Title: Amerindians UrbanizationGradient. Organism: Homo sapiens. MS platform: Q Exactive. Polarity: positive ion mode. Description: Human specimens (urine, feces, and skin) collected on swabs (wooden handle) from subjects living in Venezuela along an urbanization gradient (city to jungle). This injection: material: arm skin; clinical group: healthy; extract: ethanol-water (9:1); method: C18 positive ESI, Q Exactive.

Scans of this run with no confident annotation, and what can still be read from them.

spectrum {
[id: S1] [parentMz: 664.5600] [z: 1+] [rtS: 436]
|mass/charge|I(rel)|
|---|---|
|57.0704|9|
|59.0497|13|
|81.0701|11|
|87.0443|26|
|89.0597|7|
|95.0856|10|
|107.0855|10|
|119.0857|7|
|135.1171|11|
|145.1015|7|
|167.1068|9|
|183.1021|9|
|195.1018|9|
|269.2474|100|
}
By mass alone: 145.1015 C11H13+, 135.1171 C10H15+, 119.0857 C9H11+, 107.0855 C8H11+, 95.0856 C7H11+, 89.0597 C4H9O2+, 87.0443 C4H7O2+, 81.0701 C6H9+, 59.0497 C3H7O+, 57.0704 C4H9+. Formula: undetermined. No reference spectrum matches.

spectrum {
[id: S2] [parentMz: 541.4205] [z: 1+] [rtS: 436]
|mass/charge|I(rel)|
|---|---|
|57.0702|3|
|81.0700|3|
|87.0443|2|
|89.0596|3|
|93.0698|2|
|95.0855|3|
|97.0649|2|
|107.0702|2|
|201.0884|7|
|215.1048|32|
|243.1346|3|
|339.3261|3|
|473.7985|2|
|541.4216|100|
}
By mass alone: 107.0702 C4H11O3+, 97.0649 C6H9O+, 95.0855 C7H11+, 93.0698 C7H9+, 89.0596 C4H9O2+, 87.0443 C4H7O2+, 81.0700 C6H9+, 57.0702 C4H9+. Formula: undetermined. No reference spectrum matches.

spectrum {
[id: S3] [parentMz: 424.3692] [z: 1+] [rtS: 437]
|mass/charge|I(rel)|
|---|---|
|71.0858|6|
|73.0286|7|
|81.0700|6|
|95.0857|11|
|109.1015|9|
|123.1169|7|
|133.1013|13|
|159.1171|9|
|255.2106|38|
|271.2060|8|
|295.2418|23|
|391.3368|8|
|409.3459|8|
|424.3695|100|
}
By mass alone: 159.1171 C12H15+, 123.1169 C9H15+, 109.1015 C8H13+, 95.0857 C7H11+, 81.0700 C6H9+, 73.0286 C3H5O2+, 71.0858 C5H11+. Candidate ion formulas, none certain: C28H46N3+ (82% of fragment height). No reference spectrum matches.

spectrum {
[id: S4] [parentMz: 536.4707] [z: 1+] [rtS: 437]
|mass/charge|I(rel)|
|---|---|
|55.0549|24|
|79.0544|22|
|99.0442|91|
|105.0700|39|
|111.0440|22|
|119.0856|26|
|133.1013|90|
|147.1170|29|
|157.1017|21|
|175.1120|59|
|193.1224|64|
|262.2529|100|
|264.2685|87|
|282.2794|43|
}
By mass alone: 157.1017 C12H13+, 147.1170 C11H15+, 119.0856 C9H11+, 111.0440 C6H7O2+, 105.0700 C8H9+, 99.0442 C5H7O2+, 79.0544 C6H7+, 55.0549 C4H7+. Formula: undetermined. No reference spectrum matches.

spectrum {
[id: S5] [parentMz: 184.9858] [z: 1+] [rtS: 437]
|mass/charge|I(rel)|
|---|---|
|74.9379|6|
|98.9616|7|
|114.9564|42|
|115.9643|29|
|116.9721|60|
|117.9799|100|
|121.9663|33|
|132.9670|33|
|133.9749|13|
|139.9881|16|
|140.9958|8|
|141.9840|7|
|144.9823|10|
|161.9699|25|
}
Likely inorganic or metal-containing ion.

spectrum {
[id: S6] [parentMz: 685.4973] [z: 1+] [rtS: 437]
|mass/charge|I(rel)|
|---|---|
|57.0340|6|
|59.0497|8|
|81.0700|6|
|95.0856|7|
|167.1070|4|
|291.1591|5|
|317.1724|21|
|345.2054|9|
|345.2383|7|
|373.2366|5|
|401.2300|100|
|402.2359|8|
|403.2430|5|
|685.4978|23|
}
By mass alone: 95.0856 C7H11+, 81.0700 C6H9+, 59.0497 C3H7O+, 57.0340 C3H5O+. Formula: undetermined. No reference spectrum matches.

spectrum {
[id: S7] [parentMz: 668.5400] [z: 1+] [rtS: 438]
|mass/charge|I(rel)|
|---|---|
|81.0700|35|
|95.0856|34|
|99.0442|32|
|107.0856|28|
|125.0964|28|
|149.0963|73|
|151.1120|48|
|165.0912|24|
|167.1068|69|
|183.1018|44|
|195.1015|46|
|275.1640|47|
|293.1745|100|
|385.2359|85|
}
By mass alone: 151.1120 C10H15O+, 149.0963 C10H13O+, 107.0856 C8H11+, 99.0442 C5H7O2+, 95.0856 C7H11+, 81.0700 C6H9+. Formula: undetermined. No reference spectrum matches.

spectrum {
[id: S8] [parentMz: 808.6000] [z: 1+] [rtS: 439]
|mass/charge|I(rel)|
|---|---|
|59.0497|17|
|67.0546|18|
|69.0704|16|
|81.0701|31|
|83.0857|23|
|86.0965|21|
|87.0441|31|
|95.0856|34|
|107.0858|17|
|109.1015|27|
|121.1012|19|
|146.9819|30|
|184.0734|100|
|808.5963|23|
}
By mass alone: 109.1015 C8H13+, 107.0858 C8H11+, 95.0856 C7H11+, 87.0441 C4H7O2+, 86.0965 C5H12N+, 83.0857 C6H11+, 81.0701 C6H9+, 69.0704 C5H9+, 67.0546 C5H7+, 59.0497 C3H7O+. Formula: undetermined. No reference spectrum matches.

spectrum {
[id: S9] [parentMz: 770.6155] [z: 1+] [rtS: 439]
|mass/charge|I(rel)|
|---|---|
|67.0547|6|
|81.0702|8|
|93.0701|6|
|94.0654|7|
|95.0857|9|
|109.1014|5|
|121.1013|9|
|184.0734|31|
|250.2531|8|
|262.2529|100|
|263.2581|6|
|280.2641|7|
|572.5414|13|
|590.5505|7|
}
By mass alone: 95.0857 C7H11+, 94.0654 C6H8N+, 93.0701 C7H9+, 81.0702 C6H9+, 67.0547 C5H7+. Formula: undetermined. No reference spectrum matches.

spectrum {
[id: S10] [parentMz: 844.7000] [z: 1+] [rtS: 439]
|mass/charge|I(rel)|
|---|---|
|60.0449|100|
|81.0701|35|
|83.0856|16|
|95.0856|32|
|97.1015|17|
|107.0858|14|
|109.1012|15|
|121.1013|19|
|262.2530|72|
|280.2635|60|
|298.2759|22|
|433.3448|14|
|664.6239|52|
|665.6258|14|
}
By mass alone: 109.1012 C8H13+, 107.0858 C8H11+, 97.1015 C7H13+, 95.0856 C7H11+, 83.0856 C6H11+, 81.0701 C6H9+, 60.0449 C2H6NO+. Formula: undetermined. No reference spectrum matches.

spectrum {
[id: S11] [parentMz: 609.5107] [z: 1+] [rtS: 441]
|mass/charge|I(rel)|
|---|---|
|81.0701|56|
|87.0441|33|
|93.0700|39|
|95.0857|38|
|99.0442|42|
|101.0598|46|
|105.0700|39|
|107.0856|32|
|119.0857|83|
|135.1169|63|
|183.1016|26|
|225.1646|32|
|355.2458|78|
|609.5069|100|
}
By mass alone: 135.1169 C10H15+, 119.0857 C9H11+, 107.0856 C8H11+, 105.0700 C8H9+, 101.0598 C5H9O2+, 99.0442 C5H7O2+, 95.0857 C7H11+, 93.0700 C7H9+, 87.0441 C4H7O2+, 81.0701 C6H9+. Formula: undetermined. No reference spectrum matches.

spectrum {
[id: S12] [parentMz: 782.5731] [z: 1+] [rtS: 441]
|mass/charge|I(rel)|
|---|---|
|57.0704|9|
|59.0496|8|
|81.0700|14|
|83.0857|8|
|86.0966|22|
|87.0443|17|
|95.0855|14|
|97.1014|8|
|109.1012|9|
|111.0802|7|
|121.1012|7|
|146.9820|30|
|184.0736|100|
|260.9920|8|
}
By mass alone: 111.0802 C7H11O+, 109.1012 C8H13+, 97.1014 C7H13+, 95.0855 C7H11+, 87.0443 C4H7O2+, 86.0966 C5H12N+, 83.0857 C6H11+, 81.0700 C6H9+, 59.0496 C3H7O+, 57.0704 C4H9+. Formula: undetermined. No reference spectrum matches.

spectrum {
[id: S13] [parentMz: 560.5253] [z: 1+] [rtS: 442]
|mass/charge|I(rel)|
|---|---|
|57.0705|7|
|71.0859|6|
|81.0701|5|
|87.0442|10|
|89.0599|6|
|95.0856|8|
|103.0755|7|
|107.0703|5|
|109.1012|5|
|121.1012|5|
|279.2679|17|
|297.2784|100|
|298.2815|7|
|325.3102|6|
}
Candidate ion formulas, none certain: C33H70NO5+ (87% of fragment height). If right, neutral C33H66O5, [M+NH4]+. Assuming C33H70NO5+: assigned ions: 297.2784 C19H37O2+, 279.2679 C19H35O+, 109.1012 C8H13+, 107.0703 C4H11O3+, 103.0755 C5H11O2+, 95.0856 C7H11+, 87.0442 C4H7O2+, 81.0701 C6H9+, 71.0859 C5H11+, 57.0705 C4H9+. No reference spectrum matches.

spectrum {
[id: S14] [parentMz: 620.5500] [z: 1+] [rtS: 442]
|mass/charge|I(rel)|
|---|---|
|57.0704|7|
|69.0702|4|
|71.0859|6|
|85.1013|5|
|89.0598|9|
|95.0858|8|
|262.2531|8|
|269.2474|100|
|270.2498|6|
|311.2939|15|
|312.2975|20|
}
By mass alone: 95.0858 C7H11+, 89.0598 C4H9O2+, 71.0859 C5H11+, 57.0704 C4H9+. Formula: undetermined. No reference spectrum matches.

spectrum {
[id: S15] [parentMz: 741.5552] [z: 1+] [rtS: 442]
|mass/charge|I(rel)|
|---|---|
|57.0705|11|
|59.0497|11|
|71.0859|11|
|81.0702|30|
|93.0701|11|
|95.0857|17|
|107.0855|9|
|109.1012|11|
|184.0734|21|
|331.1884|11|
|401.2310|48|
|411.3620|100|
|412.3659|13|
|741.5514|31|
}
A weak lead: SM 34:1;O3, C39H79N2O7P, [M+Na]+. Another ion of the same compound would help confirm this.
Assigned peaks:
57.0705 = C4H9+
59.0497 = C3H7O+
71.0859 = C5H11+
81.0702 = C6H9+
93.0701 = C7H9+
95.0857 = C7H11+
107.0855 = C8H11+
109.1012 = C8H13+
741.5514 = C39H79N2NaO7P+ precursor
